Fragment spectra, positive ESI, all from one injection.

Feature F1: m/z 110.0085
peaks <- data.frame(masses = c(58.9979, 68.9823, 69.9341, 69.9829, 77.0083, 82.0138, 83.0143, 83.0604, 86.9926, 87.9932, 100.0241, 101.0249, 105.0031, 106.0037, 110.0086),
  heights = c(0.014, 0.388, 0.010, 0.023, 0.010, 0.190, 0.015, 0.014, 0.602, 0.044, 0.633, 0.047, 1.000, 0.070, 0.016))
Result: Likely magnesium adduct ion: MgC3H4NO2+. tR 0.2 min.

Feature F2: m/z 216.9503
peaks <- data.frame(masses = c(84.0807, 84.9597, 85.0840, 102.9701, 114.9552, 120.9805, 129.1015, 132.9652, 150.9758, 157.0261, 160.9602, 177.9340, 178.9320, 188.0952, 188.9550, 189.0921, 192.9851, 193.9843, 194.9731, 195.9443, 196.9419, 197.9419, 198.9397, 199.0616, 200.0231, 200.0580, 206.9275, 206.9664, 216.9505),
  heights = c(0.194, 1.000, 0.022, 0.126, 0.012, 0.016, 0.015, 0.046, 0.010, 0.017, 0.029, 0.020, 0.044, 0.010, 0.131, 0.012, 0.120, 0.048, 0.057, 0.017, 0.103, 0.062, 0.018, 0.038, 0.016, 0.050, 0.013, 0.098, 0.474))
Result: Reads as inorganic or metal-containing ion. tR 0.2 min.

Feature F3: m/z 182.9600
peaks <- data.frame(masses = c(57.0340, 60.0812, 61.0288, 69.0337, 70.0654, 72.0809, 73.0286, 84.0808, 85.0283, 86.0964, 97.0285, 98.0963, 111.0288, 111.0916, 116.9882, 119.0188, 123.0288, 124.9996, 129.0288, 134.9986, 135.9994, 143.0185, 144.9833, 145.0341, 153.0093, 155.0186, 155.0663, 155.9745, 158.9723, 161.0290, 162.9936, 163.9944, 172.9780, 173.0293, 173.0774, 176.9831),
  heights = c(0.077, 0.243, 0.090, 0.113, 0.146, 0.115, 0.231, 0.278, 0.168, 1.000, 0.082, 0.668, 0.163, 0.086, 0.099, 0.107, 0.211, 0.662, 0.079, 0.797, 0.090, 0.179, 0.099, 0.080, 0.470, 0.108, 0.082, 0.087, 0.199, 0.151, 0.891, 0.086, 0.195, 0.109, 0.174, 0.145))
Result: Reads as inorganic or metal-containing ion. This scan alone may not settle the call. tR 0.2 min.

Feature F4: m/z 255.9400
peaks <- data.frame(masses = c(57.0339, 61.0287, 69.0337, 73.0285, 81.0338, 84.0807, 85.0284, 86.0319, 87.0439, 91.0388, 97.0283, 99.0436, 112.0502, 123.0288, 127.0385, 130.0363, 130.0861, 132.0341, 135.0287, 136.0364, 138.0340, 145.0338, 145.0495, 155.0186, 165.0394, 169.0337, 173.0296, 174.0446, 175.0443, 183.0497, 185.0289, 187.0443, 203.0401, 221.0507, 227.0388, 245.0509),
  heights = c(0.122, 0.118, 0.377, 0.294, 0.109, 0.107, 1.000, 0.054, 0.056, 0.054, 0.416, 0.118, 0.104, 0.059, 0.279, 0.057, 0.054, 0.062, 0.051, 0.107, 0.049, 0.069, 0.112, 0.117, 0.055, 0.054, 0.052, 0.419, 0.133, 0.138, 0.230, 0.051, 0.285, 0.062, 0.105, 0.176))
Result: Reads as inorganic or metal-containing ion. This scan alone may not settle the call. tR 0.2 min.

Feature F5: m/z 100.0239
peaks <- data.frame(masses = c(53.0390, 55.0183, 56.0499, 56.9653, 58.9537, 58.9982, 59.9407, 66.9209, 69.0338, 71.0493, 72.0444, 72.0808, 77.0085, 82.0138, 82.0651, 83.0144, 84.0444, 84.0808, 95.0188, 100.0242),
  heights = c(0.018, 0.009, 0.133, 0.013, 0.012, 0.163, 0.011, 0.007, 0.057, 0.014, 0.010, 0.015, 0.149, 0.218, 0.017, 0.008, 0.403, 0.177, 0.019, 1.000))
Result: Likely magnesium adduct ion: MgC2H6NO2+. This scan alone may not settle the call. tR 0.2 min.

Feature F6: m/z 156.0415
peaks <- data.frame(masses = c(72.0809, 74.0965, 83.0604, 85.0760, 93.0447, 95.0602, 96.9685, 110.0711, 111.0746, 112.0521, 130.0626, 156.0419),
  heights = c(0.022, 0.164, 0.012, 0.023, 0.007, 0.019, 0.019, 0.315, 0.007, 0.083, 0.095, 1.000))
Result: Reads as inorganic or metal-containing ion. This scan alone may not settle the call. tR 0.2 min.

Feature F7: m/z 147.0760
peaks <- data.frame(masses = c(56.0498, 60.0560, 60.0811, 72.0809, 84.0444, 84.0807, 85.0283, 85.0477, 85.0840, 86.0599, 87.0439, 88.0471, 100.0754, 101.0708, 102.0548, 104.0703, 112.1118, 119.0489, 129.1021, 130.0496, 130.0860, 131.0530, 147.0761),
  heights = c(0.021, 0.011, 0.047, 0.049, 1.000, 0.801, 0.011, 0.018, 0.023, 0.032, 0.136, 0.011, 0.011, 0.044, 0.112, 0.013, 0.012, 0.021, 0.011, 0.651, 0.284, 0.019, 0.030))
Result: Likely Glutamine, NC(=O)CCC(N)C(=O)O (C5H10N2O3, [M+H]+). Likely class: Carboxylic acids and derivatives. tR 0.3 min.
Peaks: 60.0811 = C3H10N+ loss of C2HNO3; 72.0809 = C4H10N+ loss of CHNO3; 84.0444 = C4H6NO+ loss of CH5NO2; 87.0439 = C4H7O2+ loss of CH4N2O; 101.0708 = C4H9N2O+ loss of CH2O2; 102.0548 = C4H8NO2+ loss of CH3NO; 130.0496 = C5H8NO3+ loss of NH3; 147.0761 = precursor
Structure candidates for C5H10N2O3 [M+H]+, most likely first: Glutamine, NC(=O)CCC(N)C(=O)O (0.89); something else (0.11)

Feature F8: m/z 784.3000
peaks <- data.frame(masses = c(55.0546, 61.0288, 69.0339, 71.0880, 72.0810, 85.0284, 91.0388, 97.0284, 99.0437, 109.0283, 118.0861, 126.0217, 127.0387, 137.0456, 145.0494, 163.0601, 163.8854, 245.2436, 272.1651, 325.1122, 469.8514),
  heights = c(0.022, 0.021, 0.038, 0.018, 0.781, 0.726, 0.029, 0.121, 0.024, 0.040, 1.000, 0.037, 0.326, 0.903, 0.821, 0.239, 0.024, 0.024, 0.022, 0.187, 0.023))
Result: Best ion formula, uncertain: C36H50NO18+. tR 0.3 min.
Peaks: 85.0284 = C4H5O2+; 97.0284 = C5H5O2+; 109.0283 = C6H5O2+; 127.0387 = C6H7O3+; 145.0494 = C6H9O4+; 163.0601 = C6H11O5+; 325.1122 = C12H21O10+

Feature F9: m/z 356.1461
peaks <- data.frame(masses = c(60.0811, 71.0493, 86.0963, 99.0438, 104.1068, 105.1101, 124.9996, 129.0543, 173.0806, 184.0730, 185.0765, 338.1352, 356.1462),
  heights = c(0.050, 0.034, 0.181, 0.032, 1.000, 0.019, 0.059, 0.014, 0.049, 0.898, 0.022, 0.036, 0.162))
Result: Tentatively the lipid LPC 5:1;O (C13H26NO8P, [M+H]+). tR 0.4 min.
Peaks: 60.0811 = C3H10N+; 86.0963 = C5H12N+; 104.1068 = C5H14NO+; 124.9996 = C2H6O4P+; 173.0806 = C8H13O4+ loss of C5H14NO4P; 184.0730 = C5H15NO4P+ loss of C8H12O4; 356.1462 = precursor

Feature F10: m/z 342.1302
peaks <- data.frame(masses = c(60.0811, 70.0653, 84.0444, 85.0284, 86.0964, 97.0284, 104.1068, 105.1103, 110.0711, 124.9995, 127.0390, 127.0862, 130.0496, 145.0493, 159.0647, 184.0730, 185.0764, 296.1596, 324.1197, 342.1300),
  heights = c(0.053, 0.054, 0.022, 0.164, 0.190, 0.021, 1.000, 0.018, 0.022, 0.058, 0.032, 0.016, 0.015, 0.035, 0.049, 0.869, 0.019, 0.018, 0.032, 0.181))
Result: Likely formula C12H24NO8P ([M+H]+, ion C12H25NO8P+). Likely class: Glycerophospholipids. tR 0.4 min.
Peaks: 60.0811 = C3H10N+; 70.0653 = C4H8N+; 85.0284 = C4H5O2+; 86.0964 = C5H12N+; 104.1068 = C5H14NO+; 124.9995 = C2H6O4P+; 159.0647 = C7H11O4+ loss of C5H14NO4P; 184.0730 = C5H15NO4P+ loss of C7H10O4; 342.1300 = precursor
Structure candidates, most likely first: CC(=O)OCC(COP(=O)([O-])OCC[N+](C)(C)C)OC(C)=O as [M+H]+ (0.48); CC(=O)OC(C)C(=O)OCCOP(=O)(O)OCC[N+](C)(C)C as [M+H]+ (0.06); something else (0.46)

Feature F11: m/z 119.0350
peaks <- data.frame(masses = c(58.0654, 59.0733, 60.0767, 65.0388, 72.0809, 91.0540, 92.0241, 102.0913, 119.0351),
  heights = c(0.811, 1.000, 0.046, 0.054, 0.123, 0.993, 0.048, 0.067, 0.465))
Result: Ion formula C5H3N4+; adduct and structure open. Another ion of the same compound would help confirm this. tR 0.4 min.

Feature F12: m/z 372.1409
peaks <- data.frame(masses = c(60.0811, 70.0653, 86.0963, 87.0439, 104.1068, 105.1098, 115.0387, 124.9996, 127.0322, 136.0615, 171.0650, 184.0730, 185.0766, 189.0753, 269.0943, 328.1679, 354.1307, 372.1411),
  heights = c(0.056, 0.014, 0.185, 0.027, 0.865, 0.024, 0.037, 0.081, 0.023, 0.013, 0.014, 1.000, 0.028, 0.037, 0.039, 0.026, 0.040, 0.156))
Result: Likely formula C13H26NO9P ([M+H]+, ion C13H27NO9P+). Likely class: Glycerophospholipids. tR 0.4 min.
Peaks: 60.0811 = C3H10N+; 86.0963 = C5H12N+; 104.1068 = C5H14NO+; 124.9996 = C2H6O4P+; 184.0730 = C5H15NO4P+ loss of C8H12O5; 354.1307 = C13H25NO8P+ loss of H2O; 372.1411 = precursor

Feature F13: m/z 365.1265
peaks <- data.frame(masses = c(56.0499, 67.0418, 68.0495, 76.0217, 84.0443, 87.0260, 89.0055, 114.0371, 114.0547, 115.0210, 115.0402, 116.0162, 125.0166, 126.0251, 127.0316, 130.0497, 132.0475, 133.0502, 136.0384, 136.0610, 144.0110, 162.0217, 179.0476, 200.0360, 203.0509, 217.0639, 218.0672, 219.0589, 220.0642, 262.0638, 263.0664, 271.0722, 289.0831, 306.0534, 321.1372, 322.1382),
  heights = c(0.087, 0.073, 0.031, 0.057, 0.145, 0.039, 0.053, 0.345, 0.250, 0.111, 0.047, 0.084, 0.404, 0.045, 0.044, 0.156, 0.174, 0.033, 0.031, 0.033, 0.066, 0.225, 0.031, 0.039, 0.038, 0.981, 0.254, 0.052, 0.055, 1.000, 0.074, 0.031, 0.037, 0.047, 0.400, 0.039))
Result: Best ion formula, uncertain: C16H21N4O4S+. This scan alone may not settle the call. tR 0.4 min.
Peaks: 56.0499 = C3H6N+; 76.0217 = C2H6NS+; 84.0443 = C4H6NO+; 89.0055 = C3H5OS+; 114.0371 = C5H8NS+; 114.0547 = C5H8NO2+; 115.0210 = C5H7OS+; 116.0162 = C4H6NOS+; 125.0166 = C5H5N2S+; 127.0316 = C5H7N2S+; 130.0497 = C5H8NO3+; 132.0475 = C5H10NOS+; 144.0110 = C5H6NO2S+; 162.0217 = C5H8NO3S+; 217.0639 = C8H13N2O3S+ loss of C8H8N2O; 219.0589 = C11H11N2OS+ loss of C5H10N2O3; 220.0642 = C8H14NO4S+ loss of C8H7N3; 262.0638 = C12H12N3O2S+ loss of C4H9NO2; 306.0534 = C13H12N3O4S+ loss of C3H9N; 321.1372 = C15H21N4O2S+ loss of CO2
Structure candidates for C16H21N4O4S [M]+, most likely first: C[N+](C)(C)C(Cc1cnc(SCc2ccc([N+](=O)[O-])cc2)[nH]1)C(=O)O (in silico) (0.14); something else (0.86)

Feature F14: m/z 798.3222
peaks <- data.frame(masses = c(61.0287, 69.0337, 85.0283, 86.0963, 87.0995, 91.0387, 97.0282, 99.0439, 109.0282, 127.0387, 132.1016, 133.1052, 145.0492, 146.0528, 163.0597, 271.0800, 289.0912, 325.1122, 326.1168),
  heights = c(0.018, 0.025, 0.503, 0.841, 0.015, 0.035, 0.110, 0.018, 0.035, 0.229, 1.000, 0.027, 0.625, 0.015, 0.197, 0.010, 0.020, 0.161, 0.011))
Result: Best ion formula, uncertain: C30H56NO23+. tR 0.4 min.
Peaks: 85.0283 = C4H5O2+; 86.0963 = C5H12N+; 97.0282 = C5H5O2+; 127.0387 = C6H7O3+; 132.1016 = C6H14NO2+; 145.0492 = C6H9O4+; 163.0597 = C6H11O5+; 325.1122 = C12H21O10+

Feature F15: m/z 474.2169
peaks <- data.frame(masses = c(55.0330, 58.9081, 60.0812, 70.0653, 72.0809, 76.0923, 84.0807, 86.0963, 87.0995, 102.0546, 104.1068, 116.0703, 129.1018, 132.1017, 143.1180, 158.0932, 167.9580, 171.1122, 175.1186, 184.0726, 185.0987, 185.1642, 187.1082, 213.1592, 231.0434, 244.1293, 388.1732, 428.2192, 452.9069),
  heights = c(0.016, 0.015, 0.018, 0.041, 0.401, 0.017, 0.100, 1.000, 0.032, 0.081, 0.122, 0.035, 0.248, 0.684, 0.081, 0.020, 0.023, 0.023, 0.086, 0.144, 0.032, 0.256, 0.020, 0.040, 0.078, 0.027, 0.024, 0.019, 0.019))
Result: Fragments with one fitting formula: 143.1180 C7H15N2O+, 132.1017 C6H14NO2+, 129.1018 C6H13N2O+, 104.1068 C5H14NO+, 102.0546 C4H8NO2+, 86.0963 C5H12N+, 84.0807 C5H10N+, 72.0809 C4H10N+. tR 0.4 min.

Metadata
Species: Mus musculus
Mass spectrometer: Q Exactive
Preparation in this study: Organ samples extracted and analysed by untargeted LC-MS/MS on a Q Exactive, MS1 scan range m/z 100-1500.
Sample: sex: female; material: liver
Dataset: ABX 3D Mouse Plates 22-28
Accession: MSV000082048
